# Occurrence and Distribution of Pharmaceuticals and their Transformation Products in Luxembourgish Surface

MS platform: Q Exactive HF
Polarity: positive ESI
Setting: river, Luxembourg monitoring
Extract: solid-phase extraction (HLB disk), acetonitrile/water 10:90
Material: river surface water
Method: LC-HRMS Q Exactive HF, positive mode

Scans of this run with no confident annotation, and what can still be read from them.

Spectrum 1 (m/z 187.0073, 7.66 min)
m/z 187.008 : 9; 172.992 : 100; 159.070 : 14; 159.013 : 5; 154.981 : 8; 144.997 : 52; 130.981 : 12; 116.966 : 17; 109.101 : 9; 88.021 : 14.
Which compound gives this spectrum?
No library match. No confident formula. Precursor loses C2H2O to 144.997.

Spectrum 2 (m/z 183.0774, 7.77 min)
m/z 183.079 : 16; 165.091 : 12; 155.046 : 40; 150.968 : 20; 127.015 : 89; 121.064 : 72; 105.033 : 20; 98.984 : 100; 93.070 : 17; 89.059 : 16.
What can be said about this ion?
[M+H]+ of C6H15O4P; a weak lead is Triethyl phosphate, CCOP(=O)(OCC)OCC or something close to it.
Assigned peaks: m/z 98.984 H4O4P+; m/z 127.015 C2H8O4P+; m/z 155.046 C4H12O4P+; m/z 183.079 C6H16O4P+ (precursor)
Chance of each structure for C6H15O4P [M+H]+: Triethyl phosphate, CCOP(=O)(OCC)OCC 0.48; other 0.52

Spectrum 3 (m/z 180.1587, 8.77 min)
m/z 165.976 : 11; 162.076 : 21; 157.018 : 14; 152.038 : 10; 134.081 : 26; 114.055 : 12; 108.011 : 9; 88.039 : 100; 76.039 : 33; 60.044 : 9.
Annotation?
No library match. No confident formula.

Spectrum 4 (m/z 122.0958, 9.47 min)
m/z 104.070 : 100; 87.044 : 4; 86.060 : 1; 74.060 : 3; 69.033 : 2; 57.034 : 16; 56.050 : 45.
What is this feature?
The ion is C8H12N+.

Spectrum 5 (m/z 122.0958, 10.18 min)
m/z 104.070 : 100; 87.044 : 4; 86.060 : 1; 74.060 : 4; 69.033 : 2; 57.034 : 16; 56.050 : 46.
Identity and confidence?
The ion is C8H12N+.

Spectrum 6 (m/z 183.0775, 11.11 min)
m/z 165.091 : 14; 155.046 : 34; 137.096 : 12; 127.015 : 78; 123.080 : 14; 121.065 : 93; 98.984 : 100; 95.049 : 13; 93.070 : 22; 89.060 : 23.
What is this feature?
[M+H]+ of C6H15O4P; a weak lead is Triethyl phosphate, CCOP(=O)(OCC)OCC or something close to it.
Assigned peaks: m/z 95.049 C6H7O+; m/z 98.984 H4O4P+; m/z 127.015 C2H8O4P+; m/z 155.046 C4H12O4P+
Chance of each structure for C6H15O4P [M+H]+: Triethyl phosphate, CCOP(=O)(OCC)OCC 0.48; other 0.52

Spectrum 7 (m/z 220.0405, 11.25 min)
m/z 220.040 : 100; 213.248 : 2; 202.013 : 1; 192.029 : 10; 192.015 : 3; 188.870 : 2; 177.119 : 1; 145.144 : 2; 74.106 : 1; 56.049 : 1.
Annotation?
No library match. No confident formula. Small ions: 56.049 C3H6N+.

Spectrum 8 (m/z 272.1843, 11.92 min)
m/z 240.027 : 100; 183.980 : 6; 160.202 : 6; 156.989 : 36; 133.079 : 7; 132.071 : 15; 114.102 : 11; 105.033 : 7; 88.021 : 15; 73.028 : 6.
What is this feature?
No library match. No confident formula. Small ions: 114.102 C5H12N3+, 73.028 C3H5O2+.

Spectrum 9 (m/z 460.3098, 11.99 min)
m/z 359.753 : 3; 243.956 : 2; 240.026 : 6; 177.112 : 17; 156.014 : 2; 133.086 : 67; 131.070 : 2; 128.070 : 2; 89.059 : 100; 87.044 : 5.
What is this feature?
[M+NH4]+ of C20H42O10; a weak lead is OCCOCCOCCOCCOCCCCOCCOCCOCCOCCO or something close to it. Likely class: Organooxygen compounds.
Assigned peaks: m/z 87.044 C4H7O2+; m/z 89.059 C4H9O2+; m/z 133.086 C6H13O3+; m/z 177.112 C8H17O4+
Chance of each structure for C20H42O10 [M+NH4]+: OCCOCCOCCOCCOCCCCOCCOCCOCCOCCO 0.29; PEG-10EO, CCOCCOCCOCCOCCOCCOCCOCCOCCOCCO 0.08; other 0.63

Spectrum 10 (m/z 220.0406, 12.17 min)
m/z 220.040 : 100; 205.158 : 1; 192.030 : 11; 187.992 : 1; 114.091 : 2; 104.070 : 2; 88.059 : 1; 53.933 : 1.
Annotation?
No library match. No confident formula.

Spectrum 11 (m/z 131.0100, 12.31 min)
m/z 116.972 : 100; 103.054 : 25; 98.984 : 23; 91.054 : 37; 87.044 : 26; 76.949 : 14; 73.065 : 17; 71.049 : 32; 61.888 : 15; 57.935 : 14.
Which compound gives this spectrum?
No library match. No confident formula. Precursor loses CH4O to 98.984.

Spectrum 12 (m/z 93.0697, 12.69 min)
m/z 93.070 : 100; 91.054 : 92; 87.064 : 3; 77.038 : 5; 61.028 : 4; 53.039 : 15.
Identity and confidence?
The ion is C7H9+.

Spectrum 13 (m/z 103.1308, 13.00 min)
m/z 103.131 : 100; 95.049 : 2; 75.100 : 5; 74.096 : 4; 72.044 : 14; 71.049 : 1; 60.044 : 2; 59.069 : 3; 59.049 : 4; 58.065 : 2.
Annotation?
The ion is C6H16N+. What was isolated is the M+1 isotope of that ion.

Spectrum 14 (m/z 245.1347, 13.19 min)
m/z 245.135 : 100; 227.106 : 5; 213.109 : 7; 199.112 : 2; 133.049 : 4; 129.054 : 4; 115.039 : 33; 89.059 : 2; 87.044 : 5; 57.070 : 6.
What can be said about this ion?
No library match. No confident formula. Precursor loses CH4O to 213.109. Small ions: 89.059 C4H9O2+, 57.070 C4H9+.

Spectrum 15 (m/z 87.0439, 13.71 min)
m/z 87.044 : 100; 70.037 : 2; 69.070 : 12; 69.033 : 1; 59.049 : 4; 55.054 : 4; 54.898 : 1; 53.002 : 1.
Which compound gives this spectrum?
The ion is C4H7O2+. Another ion of the same compound would help confirm this.
